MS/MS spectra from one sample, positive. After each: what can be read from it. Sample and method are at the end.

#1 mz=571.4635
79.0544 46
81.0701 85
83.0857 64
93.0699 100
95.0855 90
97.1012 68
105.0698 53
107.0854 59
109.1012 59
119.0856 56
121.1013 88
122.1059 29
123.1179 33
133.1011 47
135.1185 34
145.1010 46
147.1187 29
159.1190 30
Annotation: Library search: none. No confident formula. Low-mass fragments fit 145.1010 C11H13+, 133.1011 C10H13+, 121.1013 C9H13+, 119.0856 C9H11+, 109.1012 C8H13+, 107.0854 C8H11+, 105.0698 C8H9+, 97.1012 C7H13+, 95.0855 C7H11+, 93.0699 C7H9+, 83.0857 C6H11+, 81.0701 C6H9+, 79.0544 C6H7+. tR 6.1 min.

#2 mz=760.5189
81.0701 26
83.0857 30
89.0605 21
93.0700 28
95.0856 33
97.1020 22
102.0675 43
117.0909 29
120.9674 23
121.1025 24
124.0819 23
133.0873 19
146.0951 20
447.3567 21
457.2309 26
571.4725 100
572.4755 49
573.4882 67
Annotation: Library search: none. No confident formula. Low-mass fragments fit 97.1020 C7H13+, 95.0856 C7H11+, 93.0700 C7H9+, 89.0605 C4H9O2+, 83.0857 C6H11+, 81.0701 C6H9+. tR 6.7 min.

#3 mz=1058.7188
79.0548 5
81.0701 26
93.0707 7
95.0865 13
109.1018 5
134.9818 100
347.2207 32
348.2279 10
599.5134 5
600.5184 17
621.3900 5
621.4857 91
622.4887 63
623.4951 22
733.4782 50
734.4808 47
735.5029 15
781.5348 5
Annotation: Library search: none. No confident formula. Low-mass fragments fit 95.0865 C7H11+, 93.0707 C7H9+, 81.0701 C6H9+. tR 6.9 min.

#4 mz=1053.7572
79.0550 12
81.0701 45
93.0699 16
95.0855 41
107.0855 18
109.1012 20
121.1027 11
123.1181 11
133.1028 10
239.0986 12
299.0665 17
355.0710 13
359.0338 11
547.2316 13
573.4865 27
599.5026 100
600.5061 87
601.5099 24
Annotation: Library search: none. No confident formula. Low-mass fragments fit 109.1012 C8H13+, 107.0855 C8H11+, 95.0855 C7H11+, 93.0699 C7H9+, 81.0701 C6H9+, 79.0550 C6H7+. tR 7.0 min.

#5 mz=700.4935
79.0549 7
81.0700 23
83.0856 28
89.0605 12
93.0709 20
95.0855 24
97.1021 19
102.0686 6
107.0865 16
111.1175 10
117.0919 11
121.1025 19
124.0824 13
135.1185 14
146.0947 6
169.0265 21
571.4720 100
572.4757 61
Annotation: Ion C38H71NO8P+, likely [M+NH4]+ of C38H67O8P; structure open. tR 7.0 min.
Peak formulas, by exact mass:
79.0549 C6H7+
81.0700 C6H9+
83.0856 C6H11+
93.0709 C7H9+
95.0855 C7H11+
97.1021 C7H13+
107.0865 C8H11+
111.1175 C8H15+
117.0919 C6H13O2+
169.0265 C4H10O5P+
571.4720 C37H63O4+
Candidates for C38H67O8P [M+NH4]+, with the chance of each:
0.30 CCC=CCC=CCC=CCCCCCCCC(=O)OC(COC(=O)CCCCCCCC=CCCCCCC)COP(=O)(O)OC
0.04 CCC=CCC=CCC=CCC=CCCCCCCC(=O)OC(COC(=O)CCCCCCCCCCCCC)COP(=O)(O)OC
0.03 CCC=CCC=CCC=CCCCCCCCC(=O)OCC(COP(=O)(O)OC)OC(=O)CCCCCCCC=CCCCCCC (in silico)
0.63 other

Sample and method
Source: Zea mays with Bacillus subtilis
MS platform: Q-Exactive
Preparation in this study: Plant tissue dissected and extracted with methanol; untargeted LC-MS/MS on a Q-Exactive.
Sample metadata: extract: methanol; material: corn plant tissue; treatment: Bacillus subtilis inoculation
Title: Corn-Bacillus Interaction V
